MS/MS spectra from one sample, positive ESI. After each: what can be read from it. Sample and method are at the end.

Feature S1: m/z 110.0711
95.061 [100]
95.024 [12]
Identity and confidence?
Tentative composition C5H8N3+. May be an in-source fragment. Retention time: 8.3 min. Energy setting: 35.

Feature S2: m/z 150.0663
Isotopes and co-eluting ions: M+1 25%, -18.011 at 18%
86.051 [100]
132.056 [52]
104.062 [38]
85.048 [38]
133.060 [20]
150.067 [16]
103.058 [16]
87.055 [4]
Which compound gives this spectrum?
The ion is C5H10NO4+. The selected precursor is its M+2 isotope peak. Retention time: 7.7 min. Energy setting: 35.

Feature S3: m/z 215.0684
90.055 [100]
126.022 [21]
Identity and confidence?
Ranked ion formulas (unconfirmed): C5H15N2O5S+ 0.67. If right, neutral C5H14N2O5S, [M+H]+. If C5H15N2O5S+: fragment formulas: 126.022 C2H8NO3S+, 90.055 C3H8NO2+. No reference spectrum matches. Retention time: 7.6 min. Energy setting: 35.

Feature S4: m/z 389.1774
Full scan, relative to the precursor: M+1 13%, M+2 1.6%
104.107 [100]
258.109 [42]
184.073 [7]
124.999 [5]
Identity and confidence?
Fragments with one fitting formula: 104.107 C5H14NO+. Possible markers: 104.107 (choline). Ranked ion formulas (unconfirmed): C17H26N4NaO5+ 0.12. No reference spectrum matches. Retention time: 7.2 min. Energy setting: 35.

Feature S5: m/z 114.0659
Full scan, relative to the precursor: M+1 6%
114.066 [100] "C4H8N3O+ (precursor)"
86.071 [10] "C3H8N3+ loss of CO"
104.082 [2]
71.029 [1]
68.050 [1]
72.044 [1] "C3H6NO+ loss of CH2N2"
79.055 [1]
57.916 [1]
56.010 [1]
Annotation?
Tentatively Creatinine, CN1CC(=O)NC1=N or a related isomer (C4H7N3O, [M+H]+). Estimated probability 0.52. Retention time: 7.4 min. Energy setting: 35.
Structure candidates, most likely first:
  Creatinine, CN1CC(=O)NC1=N as [M+H]+: 0.26
  Creatine, CN(CC(=O)O)C(=N)N as [M+H-H2O]+: 0.07
  none of these: 0.67

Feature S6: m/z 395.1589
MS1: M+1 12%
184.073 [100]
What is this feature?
Ranked ion formulas (unconfirmed): C14H29N4O5P2+ 0.30. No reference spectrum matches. Retention time: 7.9 min. Energy setting: 35.

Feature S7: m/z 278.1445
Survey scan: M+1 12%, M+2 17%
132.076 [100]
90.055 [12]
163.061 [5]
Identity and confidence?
Formula: undetermined. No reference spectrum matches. Retention time: 7.5 min. Energy setting: 35.

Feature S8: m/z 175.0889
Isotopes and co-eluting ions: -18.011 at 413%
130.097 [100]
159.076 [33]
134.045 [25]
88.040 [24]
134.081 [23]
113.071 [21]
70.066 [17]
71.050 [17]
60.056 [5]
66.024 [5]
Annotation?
Fragments with one fitting formula: 113.071 C5H9N2O+, 71.050 C4H7O+, 70.066 C4H8N+. Possible markers: 70.066 (proline immonium). Formula: undetermined. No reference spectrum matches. Retention time: 7.7 min. Energy setting: 35.

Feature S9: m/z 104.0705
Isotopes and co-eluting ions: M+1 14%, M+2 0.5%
87.044 [100] "C4H7O2+ loss of NH3"
86.060 [25] "C4H8NO+ loss of H2O"
69.034 [19] "C4H5O+ loss of H2O + NH3"
104.071 [7] "C4H10NO2+ (precursor)"
What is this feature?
Likely gamma-Aminobutyric acid, NCCCC(=O)O (C4H9NO2, [M+H]+). Estimated probability 0.75. Retention time: 7.6 min. Energy setting: 35.
Structure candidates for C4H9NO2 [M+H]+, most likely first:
  gamma-Aminobutyric acid, NCCCC(=O)O: 0.75
  none of these: 0.25

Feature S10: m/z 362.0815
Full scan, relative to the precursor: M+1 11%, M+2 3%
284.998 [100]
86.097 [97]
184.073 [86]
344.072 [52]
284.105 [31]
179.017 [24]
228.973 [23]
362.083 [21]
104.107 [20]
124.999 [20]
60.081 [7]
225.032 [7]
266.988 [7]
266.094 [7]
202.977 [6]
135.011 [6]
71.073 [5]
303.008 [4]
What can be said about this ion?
Mass differences fit H2O to 344.072. Fragments with one fitting formula: 104.107 C5H14NO+, 86.097 C5H12N+, 60.081 C3H10N+. Possible markers: 104.107 (choline). Formula: undetermined. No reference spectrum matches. Retention time: 7.0 min. Energy setting: 35.

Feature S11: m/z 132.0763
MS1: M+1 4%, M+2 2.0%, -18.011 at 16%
90.055 [100] "C3H8NO2+ loss of CH2N2"
132.076 [98] "C4H10N3O2+ (precursor)"
Annotation?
Tentatively Creatine, CN(CC(=O)O)C(=N)N (C4H9N3O2, [M+H]+). Class: Carboxylic acids and derivatives. Estimated probability 0.68. Retention time: 8.4 min. Energy setting: 35.
Structure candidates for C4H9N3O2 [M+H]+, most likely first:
  Creatine, CN(CC(=O)O)C(=N)N: 0.68
  none of these: 0.32

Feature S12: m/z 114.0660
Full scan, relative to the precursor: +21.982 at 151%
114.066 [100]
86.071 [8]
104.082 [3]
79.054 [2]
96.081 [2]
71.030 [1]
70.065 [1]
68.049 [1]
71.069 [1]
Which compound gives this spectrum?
The ion is C4H8N3O+. This scan alone may not settle the call. Retention time: 8.2 min. Energy setting: 35.

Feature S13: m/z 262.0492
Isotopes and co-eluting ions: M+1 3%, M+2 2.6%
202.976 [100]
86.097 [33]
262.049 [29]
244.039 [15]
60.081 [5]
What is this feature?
Mass differences fit H2O to 244.039, C3H9N to 202.976. Fragments with one fitting formula: 86.097 C5H12N+, 60.081 C3H10N+. Ranked ion formulas (unconfirmed): C6H17NO6PS+ 0.43; C11H13NNaO3S+ 0.11. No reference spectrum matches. Retention time: 8.6 min. Energy setting: 35.

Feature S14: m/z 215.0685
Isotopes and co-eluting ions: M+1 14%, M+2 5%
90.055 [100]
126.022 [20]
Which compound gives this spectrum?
Fragments with one fitting formula: 90.055 C3H8NO2+. Ranked ion formulas (unconfirmed): C5H15N2O5S+ 0.25. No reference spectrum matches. Retention time: 7.2 min. Energy setting: 35.

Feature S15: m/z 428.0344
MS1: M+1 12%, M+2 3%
136.061 [100] "C5H6N5+"
Which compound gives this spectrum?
Tentatively Adenosine 5'-diphosphate, Nc1ncnc2c1ncn2C1OC(COP(=O)(O)OP(=O)(O)O)C(O)C1O (C10H15N5O10P2, [M+H]+). Class: Purine nucleotides. Estimated probability 0.69. Retention time: 8.5 min. Energy setting: 35.
Structure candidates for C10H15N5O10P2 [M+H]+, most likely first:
  Adenosine 5'-diphosphate, Nc1ncnc2c1ncn2C1OC(COP(=O)(O)OP(=O)(O)O)C(O)C1O: 0.69
  Adenosine 3',5'-diphosphate, Nc1ncnc2c1ncn2C1OC(COP(=O)(O)O)C(OP(=O)(O)O)C1O: 0.05
  none of these: 0.26

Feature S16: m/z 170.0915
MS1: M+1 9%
124.087 [100] "C6H10N3+ loss of CH2O2"
72.081 [72] "C4H10N+ loss of C3H2N2O2"
170.093 [42] "C7H12N3O2+ (precursor)"
109.076 [16] "C6H9N2+ loss of CH3NO2"
Identity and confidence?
Likely 1-Methyl-L-histidine, Cn1cnc(CC(N)C(=O)O)c1 (C7H11N3O2, [M+H]+). Estimated probability 0.76. Retention time: 7.1 min. Energy setting: 35.
Structure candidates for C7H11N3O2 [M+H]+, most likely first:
  1-Methyl-L-histidine, Cn1cnc(CC(N)C(=O)O)c1: 0.76
  3-methylhistidine, Cn1cncc1CC(N)C(=O)O: 0.04
  none of these: 0.20

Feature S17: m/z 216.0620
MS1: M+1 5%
62.061 [100] "C2H8NO+ loss of C3H7O5P"
98.984 [67] "H4O4P+ loss of C5H11NO2"
173.021 [47] "C3H10O6P+ loss of C2H5N"
198.053 [21] "C5H13NO5P+ loss of H2O"
122.983 [9] "C2H4O4P+ loss of C3H11NO2"
Best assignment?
Likely glycerol-3-phosphoethanolamine, NCCOP(=O)(O)OCC(O)CO (C5H14NO6P, [M+H]+). Estimated probability 0.87. Retention time: 8.0 min. Energy setting: 35.
Structure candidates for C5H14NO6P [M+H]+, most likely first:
  glycerol-3-phosphoethanolamine, NCCOP(=O)(O)OCC(O)CO: 0.87
  none of these: 0.13

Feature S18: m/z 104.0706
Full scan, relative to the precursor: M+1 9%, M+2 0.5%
87.044 [100] "C4H7O2+ loss of NH3"
86.060 [33] "C4H8NO+ loss of H2O"
69.034 [16] "C4H5O+ loss of H2O + NH3"
104.071 [15] "C4H10NO2+ (precursor)"
Identity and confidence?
Likely gamma-Aminobutyric acid, NCCCC(=O)O (C4H9NO2, [M+H]+). Estimated probability 0.75. Retention time: 8.4 min. Energy setting: 35.
Structure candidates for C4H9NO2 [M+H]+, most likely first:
  gamma-Aminobutyric acid, NCCCC(=O)O: 0.75
  none of these: 0.25

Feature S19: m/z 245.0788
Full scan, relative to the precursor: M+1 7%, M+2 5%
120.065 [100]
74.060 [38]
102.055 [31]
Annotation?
Fragments with one fitting formula: 120.065 C4H10NO3+, 102.055 C4H8NO2+, 74.060 C3H8NO+. Formula: undetermined. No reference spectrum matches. Retention time: 6.9 min. Energy setting: 35.

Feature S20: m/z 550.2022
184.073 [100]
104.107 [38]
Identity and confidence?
Ranked ion formulas (unconfirmed): C28H33NNaO9+ 0.62. If right, neutral C28H33NO9, [M+Na]+. If C28H33NNaO9+: assigned ions: 184.073 C10H11NNaO+, 104.107 C5H14NO+. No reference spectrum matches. Retention time: 8.0 min. Energy setting: 35.

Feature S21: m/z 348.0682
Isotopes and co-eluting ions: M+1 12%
136.061 [100] "C5H6N5+"
What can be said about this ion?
Likely formula C10H14N5O7P ([M+H]+, ion C10H15N5O7P+). Estimated probability 0.77. Retention time: 8.6 min. Energy setting: 35.
Structure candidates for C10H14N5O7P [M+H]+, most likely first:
  adenosine 5'-monophosphate, Nc1ncnc2c1ncn2C1OC(COP(=O)(O)O)C(O)C1O: 0.44
  2'-Adenylic acid, Nc1ncnc2c1ncn2C1OC(CO)C(O)C1OP(=O)(O)O: 0.05
  3'-AMP, Nc1ncnc2c1ncn2C1OC(CO)C(OP(=O)(O)O)C1O: 0.04
  none of these: 0.47

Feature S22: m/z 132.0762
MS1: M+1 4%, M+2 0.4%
132.076 [100] "C4H10N3O2+ (precursor)"
90.055 [99] "C3H8NO2+ loss of CH2N2"
114.066 [4] "C4H8N3O+ loss of H2O"
What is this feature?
Likely Creatine, CN(CC(=O)O)C(=N)N (C4H9N3O2, [M+H]+). Estimated probability 0.85. Retention time: 7.8 min. Energy setting: 35.
Structure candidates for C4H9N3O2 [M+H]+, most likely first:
  Creatine, CN(CC(=O)O)C(=N)N: 0.85
  none of these: 0.15

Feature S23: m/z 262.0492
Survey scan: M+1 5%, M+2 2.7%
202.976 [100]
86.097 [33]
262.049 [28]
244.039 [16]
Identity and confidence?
Mass differences fit H2O to 244.039, C3H9N to 202.976. Fragments with one fitting formula: 86.097 C5H12N+. Ranked ion formulas (unconfirmed): C6H17NO6PS+ 0.42. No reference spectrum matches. Retention time: 8.1 min. Energy setting: 35.

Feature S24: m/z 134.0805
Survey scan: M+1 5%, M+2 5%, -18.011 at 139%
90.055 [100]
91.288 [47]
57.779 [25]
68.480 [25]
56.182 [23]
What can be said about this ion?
The ion is C5H12NO3+. This scan alone may not settle the call. Much of the strong signal is not assigned to this ion. Retention time: 6.9 min. Energy setting: 35.

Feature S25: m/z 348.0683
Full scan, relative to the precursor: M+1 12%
136.061 [100] "C5H6N5+ protonated adenine"
97.028 [6] "C5H5O2+"
What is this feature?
Likely adenosine 5'-monophosphate, Nc1ncnc2c1ncn2C1OC(COP(=O)(O)O)C(O)C1O (C10H14N5O7P, [M+H]+). Estimated probability 0.78. Retention time: 7.3 min. Energy setting: 35.
Structure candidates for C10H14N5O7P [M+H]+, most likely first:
  adenosine 5'-monophosphate, Nc1ncnc2c1ncn2C1OC(COP(=O)(O)O)C(O)C1O: 0.78
  2'-Adenylic acid, Nc1ncnc2c1ncn2C1OC(CO)C(O)C1OP(=O)(O)O: 0.04
  none of these: 0.18

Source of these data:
Sample origin: Mus musculus
Instrument: Thermo Q Exactive Orbitrap
Preparation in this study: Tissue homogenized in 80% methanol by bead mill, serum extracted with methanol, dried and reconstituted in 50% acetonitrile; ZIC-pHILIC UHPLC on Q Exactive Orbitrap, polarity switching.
Time: embryonic day 18
Treatment: 13C-glucose infusion of dam for 3 hours
Genotype: wild type dam
Health: normal pregnancy (euglycemic)
Material: fetal brain
Project: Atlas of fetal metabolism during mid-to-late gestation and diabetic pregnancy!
